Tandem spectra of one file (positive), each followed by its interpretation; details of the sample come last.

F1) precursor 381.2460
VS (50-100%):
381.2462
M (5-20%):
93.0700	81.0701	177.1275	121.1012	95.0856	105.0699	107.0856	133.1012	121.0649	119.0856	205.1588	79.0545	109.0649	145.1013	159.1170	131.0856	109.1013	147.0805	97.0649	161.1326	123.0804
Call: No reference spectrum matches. Formula candidates: C22H37O3S+ 0.55. Assuming C22H37O3S+: assigned ions: 205.1588 C14H21O+, 177.1275 C12H17O+, 161.1326 C12H17+, 159.1170 C12H15+, 147.0805 C10H11O+, 145.1013 C11H13+, 133.1012 C10H13+, 131.0856 C10H11+, 123.0804 C8H11O+, 121.1012 C9H13+, 121.0649 C8H9O+, 119.0856 C9H11+, 109.1013 C8H13+, 109.0649 C7H9O+, 107.0856 C8H11+, 105.0699 C8H9+, 97.0649 C6H9O+, 95.0856 C7H11+, 93.0700 C7H9+, 81.0701 C6H9+, 79.0545 C6H7+. Eluted at 504 s.

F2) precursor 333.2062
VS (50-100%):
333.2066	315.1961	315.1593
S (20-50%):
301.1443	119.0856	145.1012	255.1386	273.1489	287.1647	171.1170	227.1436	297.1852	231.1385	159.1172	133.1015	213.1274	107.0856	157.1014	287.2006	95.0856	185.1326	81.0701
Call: Likely formula C20H28O4 ([M+H]+, ion C20H29O4+). Eluted at 519 s.
Fragment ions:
- 81.0701 C6H9+
- 95.0856 C7H11+
- 107.0856 C8H11+
- 119.0856 C9H11+
- 133.1015 C10H13+
- 145.1012 C11H13+
- 157.1014 C12H13+
- 159.1172 C12H15+
- 171.1170 C13H15+
- 185.1326 C14H17+
- 213.1274 C15H17O+
- 227.1436 C16H19O+
- 231.1385 C15H19O2+
- 255.1386 C17H19O2+
- 273.1489 C17H21O3+
- 287.1647 C18H23O3+
- 287.2006 C19H27O2+
- 297.1852 C20H25O2+
- 315.1961 C20H27O3+
- 333.2066 C20H29O4+ precursor

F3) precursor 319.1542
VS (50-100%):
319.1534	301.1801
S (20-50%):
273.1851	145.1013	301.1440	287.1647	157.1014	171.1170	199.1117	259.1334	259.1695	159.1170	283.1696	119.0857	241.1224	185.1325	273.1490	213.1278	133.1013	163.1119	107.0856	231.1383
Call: Ion formula C18H23O5+; adduct and structure open. Eluted at 502 s.
Fragment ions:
- 107.0856 C8H11+
- 119.0857 C9H11+
- 133.1013 C10H13+
- 145.1013 C11H13+
- 157.1014 C12H13+
- 159.1170 C12H15+
- 163.1119 C11H15O+
- 171.1170 C13H15+
- 185.1325 C14H17+
- 199.1117 C14H15O+
- 213.1278 C15H17O+
- 231.1383 C15H19O2+
- 241.1224 C16H17O2+
- 259.1334 C16H19O3+
- 273.1490 C17H21O3+
- 301.1440 C18H21O4+
- 319.1534 C18H23O5+ precursor

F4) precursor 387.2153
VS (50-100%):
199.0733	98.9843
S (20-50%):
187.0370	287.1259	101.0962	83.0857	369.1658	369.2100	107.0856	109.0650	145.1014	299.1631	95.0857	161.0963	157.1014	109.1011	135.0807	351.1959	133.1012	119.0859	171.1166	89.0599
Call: Likely formula C16H35O8P ([M+H]+, ion C16H36O8P+). Likely class: Organic phosphoric acids and derivatives. Eluted at 498 s.
Fragment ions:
- 83.0857 C6H11+
- 89.0599 C4H9O2+
- 95.0857 C7H11+
- 98.9843 H4O4P+
- 101.0962 C6H13O+
- 107.0856 C8H11+
- 109.0650 C7H9O+
- 109.1011 C8H13+
- 119.0859 C9H11+
- 133.1012 C10H13+
- 135.0807 C9H11O+
- 145.1014 C11H13+
- 157.1014 C12H13+
- 161.0963 C11H13O+
- 171.1166 C13H15+
- 187.0370 C4H12O6P+
- 199.0733 C6H16O5P+
- 287.1259 C10H24O7P+
- 299.1631 C12H28O6P+
Candidates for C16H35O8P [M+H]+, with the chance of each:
- CCCCOCCOP(=O)(OCCOCCO)OCCOCCCC (in silico): 15%
- none of these: 85%

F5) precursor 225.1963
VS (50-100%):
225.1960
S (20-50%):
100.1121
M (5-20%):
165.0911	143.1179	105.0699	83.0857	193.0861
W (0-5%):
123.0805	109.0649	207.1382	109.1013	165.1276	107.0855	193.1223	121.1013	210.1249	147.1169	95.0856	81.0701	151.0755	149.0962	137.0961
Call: Likely Dicyclohexylurea, O=C(NC1CCCCC1)NC1CCCCC1 (C13H24N2O, [M+H]+). Eluted at 510 s.
Fragment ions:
- 81.0701 C6H9+
- 83.0857 C6H11+
- 95.0856 C7H11+
- 100.1121 C6H14N+
- 105.0699 C8H9+
- 107.0855 C8H11+
- 109.0649 C7H9O+
- 109.1013 C8H13+
- 121.1013 C9H13+
- 123.0805 C8H11O+
- 137.0961 C9H13O+
- 143.1179 C7H15N2O+
- 147.1169 C11H15+
- 165.1276 C11H17O+
- 225.1960 C13H25N2O+ precursor
Candidates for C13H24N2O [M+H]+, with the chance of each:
- Dicyclohexylurea, O=C(NC1CCCCC1)NC1CCCCC1: 70%
- none of these: 30%

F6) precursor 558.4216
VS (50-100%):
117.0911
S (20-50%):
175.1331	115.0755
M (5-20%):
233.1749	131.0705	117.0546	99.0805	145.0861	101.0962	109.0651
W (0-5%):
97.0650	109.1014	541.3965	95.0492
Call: [M+NH4]+ of C27H56O10; best candidate, uncertain: PPG (9), CC(O)COC(C)COC(C)COC(C)COC(C)COC(C)COC(C)COC(C)COC(C)CO. Likely class: Organooxygen compounds. Eluted at 511 s.
Fragment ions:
- 95.0492 C6H7O+
- 97.0650 C6H9O+
- 99.0805 C6H11O+
- 101.0962 C6H13O+
- 109.0651 C7H9O+
- 109.1014 C8H13+
- 115.0755 C6H11O2+
- 117.0546 C5H9O3+
- 117.0911 C6H13O2+
- 131.0705 C6H11O3+
- 145.0861 C7H13O3+
- 175.1331 C9H19O3+
- 233.1749 C12H25O4+
- 541.3965 C27H57O10+
Candidates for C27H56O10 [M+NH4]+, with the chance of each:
- PPG (9), CC(O)COC(C)COC(C)COC(C)COC(C)COC(C)COC(C)COC(C)COC(C)CO: 64%
- none of these: 36%

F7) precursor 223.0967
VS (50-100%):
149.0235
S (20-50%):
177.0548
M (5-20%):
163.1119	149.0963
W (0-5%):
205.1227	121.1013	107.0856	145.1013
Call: Tentatively Diethyl phthalate, CCOC(=O)c1ccccc1C(=O)OCC or a related isomer (C12H14O4, [M+H]+). Eluted at 539 s.
Fragment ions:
- 107.0856 C8H11+
- 121.1013 C9H13+
- 145.1013 C11H13+
- 149.0235 C8H5O3+
- 149.0963 C10H13O+
- 177.0548 C10H9O3+
Candidates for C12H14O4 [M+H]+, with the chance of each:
- Diethyl phthalate, CCOC(=O)c1ccccc1C(=O)OCC: 47%
- none of these: 53%

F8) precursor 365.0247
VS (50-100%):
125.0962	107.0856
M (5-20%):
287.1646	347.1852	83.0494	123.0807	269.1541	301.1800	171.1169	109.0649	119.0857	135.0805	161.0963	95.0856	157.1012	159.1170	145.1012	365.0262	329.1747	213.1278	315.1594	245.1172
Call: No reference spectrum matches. No confident formula. Small ions: 159.1170 C12H15+, 157.1012 C12H13+, 145.1012 C11H13+, 135.0805 C9H11O+, 125.0962 C8H13O+, 123.0807 C8H11O+, 119.0857 C9H11+, 109.0649 C7H9O+, 107.0856 C8H11+, 95.0856 C7H11+, 83.0494 C5H7O+. Eluted at 505 s.

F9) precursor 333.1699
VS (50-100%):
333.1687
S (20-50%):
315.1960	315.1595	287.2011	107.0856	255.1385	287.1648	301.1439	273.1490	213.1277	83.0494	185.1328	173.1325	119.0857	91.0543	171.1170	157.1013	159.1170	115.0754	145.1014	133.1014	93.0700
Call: Ion formula C19H25O5+; adduct and structure open. A better scan would help confirm this. Eluted at 524 s.
Fragment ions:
- 83.0494 C5H7O+
- 91.0543 C7H7+
- 93.0700 C7H9+
- 107.0856 C8H11+
- 115.0754 C6H11O2+
- 119.0857 C9H11+
- 133.1014 C10H13+
- 145.1014 C11H13+
- 157.1013 C12H13+
- 159.1170 C12H15+
- 171.1170 C13H15+
- 173.1325 C13H17+
- 185.1328 C14H17+
- 213.1277 C15H17O+
- 255.1385 C17H19O2+
- 273.1490 C17H21O3+
- 287.1648 C18H23O3+
- 301.1439 C18H21O4+
- 315.1595 C19H23O4+
- 333.1687 C19H25O5+ precursor

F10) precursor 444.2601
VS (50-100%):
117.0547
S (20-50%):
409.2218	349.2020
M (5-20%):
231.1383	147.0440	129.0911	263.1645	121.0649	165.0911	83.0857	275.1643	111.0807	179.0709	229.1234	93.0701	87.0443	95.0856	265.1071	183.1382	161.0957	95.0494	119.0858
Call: Likely formula C22H34O8 ([M+NH4]+, ion C22H38NO8+). Eluted at 529 s.
Fragment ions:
- 83.0857 C6H11+
- 87.0443 C4H7O2+
- 93.0701 C7H9+
- 95.0494 C6H7O+
- 95.0856 C7H11+
- 111.0807 C7H11O+
- 117.0547 C5H9O3+
- 119.0858 C9H11+
- 121.0649 C8H9O+
- 129.0911 C7H13O2+
- 147.0440 C9H7O2+
- 161.0957 C11H13O+
- 165.0911 C10H13O2+
- 179.0709 C10H11O3+
- 183.1382 C11H19O2+
- 229.1234 C15H17O2+
- 231.1383 C15H19O2+
- 263.1645 C16H23O3+
- 349.2020 C20H29O5+
- 409.2218 C22H33O7+

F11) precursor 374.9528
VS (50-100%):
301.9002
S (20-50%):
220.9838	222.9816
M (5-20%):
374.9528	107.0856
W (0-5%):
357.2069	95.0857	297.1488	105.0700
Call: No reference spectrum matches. Formula candidates: C16H9BrClN2O2+ 0.36. Small ions: 107.0856 C8H11+. Eluted at 537 s.

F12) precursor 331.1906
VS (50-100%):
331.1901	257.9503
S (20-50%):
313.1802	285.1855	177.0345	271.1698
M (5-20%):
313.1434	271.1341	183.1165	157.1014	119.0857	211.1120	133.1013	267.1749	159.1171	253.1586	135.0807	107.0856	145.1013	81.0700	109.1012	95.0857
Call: Ion formula C20H27O4+; adduct and structure open. Eluted at 525 s.
Fragment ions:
- 81.0700 C6H9+
- 95.0857 C7H11+
- 107.0856 C8H11+
- 109.1012 C8H13+
- 119.0857 C9H11+
- 133.1013 C10H13+
- 135.0807 C9H11O+
- 145.1013 C11H13+
- 157.1014 C12H13+
- 159.1171 C12H15+
- 183.1165 C14H15+
- 211.1120 C15H15O+
- 253.1586 C18H21O+
- 267.1749 C19H23O+
- 271.1341 C17H19O3+
- 271.1698 C18H23O2+
- 285.1855 C19H25O2+
- 313.1802 C20H25O3+
- 331.1901 C20H27O4+ precursor

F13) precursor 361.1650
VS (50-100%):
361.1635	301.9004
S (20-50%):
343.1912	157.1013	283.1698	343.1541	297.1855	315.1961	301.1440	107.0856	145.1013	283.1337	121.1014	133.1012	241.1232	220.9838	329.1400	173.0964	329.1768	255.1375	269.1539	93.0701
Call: Ion formula C20H25O6+; adduct and structure open. Eluted at 497 s.
Fragment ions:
- 93.0701 C7H9+
- 107.0856 C8H11+
- 121.1014 C9H13+
- 133.1012 C10H13+
- 145.1013 C11H13+
- 157.1013 C12H13+
- 173.0964 C12H13O+
- 241.1232 C16H17O2+
- 255.1375 C17H19O2+
- 269.1539 C18H21O2+
- 283.1337 C18H19O3+
- 283.1698 C19H23O2+
- 301.1440 C18H21O4+
- 343.1541 C20H23O5+
- 361.1635 C20H25O6+ precursor

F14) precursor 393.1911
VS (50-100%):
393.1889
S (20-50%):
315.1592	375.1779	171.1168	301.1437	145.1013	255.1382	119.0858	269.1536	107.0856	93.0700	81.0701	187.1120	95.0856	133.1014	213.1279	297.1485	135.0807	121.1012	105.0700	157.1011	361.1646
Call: Likely formula C21H28O7 ([M+H]+, ion C21H29O7+). Eluted at 500 s.
Fragment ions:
- 81.0701 C6H9+
- 93.0700 C7H9+
- 95.0856 C7H11+
- 105.0700 C8H9+
- 107.0856 C8H11+
- 119.0858 C9H11+
- 121.1012 C9H13+
- 133.1014 C10H13+
- 135.0807 C9H11O+
- 145.1013 C11H13+
- 157.1011 C12H13+
- 171.1168 C13H15+
- 187.1120 C13H15O+
- 213.1279 C15H17O+
- 255.1382 C17H19O2+
- 269.1536 C18H21O2+
- 297.1485 C19H21O3+
- 301.1437 C18H21O4+
- 315.1592 C19H23O4+
- 361.1646 C20H25O6+
- 393.1889 C21H29O7+ precursor

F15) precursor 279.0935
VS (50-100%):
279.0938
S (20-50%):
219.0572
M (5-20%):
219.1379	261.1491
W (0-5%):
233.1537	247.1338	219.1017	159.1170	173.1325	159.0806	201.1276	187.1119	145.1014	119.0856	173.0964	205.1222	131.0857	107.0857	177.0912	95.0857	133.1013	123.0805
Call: Ion formula C18H16OP+; adduct and structure open. Eluted at 505 s.

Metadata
Source given for the study: environmental samples
Mass spectrometer: Q Exactive
Material: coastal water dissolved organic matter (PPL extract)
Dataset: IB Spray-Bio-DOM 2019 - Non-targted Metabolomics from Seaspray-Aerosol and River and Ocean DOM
